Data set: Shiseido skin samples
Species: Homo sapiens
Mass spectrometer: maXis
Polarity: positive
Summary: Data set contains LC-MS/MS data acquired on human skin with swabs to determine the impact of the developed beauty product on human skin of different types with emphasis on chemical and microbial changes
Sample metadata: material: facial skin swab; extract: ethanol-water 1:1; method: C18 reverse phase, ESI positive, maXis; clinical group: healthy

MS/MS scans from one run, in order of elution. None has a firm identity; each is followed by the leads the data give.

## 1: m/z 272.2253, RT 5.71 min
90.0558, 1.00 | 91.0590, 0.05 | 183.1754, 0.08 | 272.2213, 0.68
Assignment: C15H30NO3+; most likely C15H29NO3 as [M+H]+. No structure assigned. Class: Carboxylic acids and derivatives. A better scan would help confirm this. Confidence 0.81.
Structure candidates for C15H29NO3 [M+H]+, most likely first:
17% N-Dodecanoyl-N-methylglycine, CCCCCCCCCCCC(=O)N(C)CC(=O)O
4% 2-(dodecanoylamino)propanoic acid, CCCCCCCCCCCC(=O)NC(C)C(=O)O
79% not listed
Peaks:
90.0558 C3H8NO2+
183.1754 C12H23O+
272.2213 C15H30NO3+ (precursor)

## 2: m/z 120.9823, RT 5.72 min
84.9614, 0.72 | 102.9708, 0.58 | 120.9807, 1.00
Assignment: Likely inorganic or metal-containing ion. A better scan would help confirm this. Confidence 0.75.

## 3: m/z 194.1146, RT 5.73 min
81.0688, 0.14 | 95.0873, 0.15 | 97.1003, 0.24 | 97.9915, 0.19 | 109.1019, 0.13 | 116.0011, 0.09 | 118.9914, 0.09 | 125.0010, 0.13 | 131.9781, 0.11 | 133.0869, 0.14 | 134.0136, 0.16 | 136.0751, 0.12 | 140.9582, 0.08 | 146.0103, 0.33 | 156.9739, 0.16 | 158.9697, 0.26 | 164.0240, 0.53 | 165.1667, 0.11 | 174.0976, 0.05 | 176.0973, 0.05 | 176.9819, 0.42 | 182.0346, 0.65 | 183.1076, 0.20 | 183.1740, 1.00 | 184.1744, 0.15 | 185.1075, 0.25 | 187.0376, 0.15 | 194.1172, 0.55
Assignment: Likely inorganic or metal-containing ion. A better scan would help confirm this. Confidence 0.73.
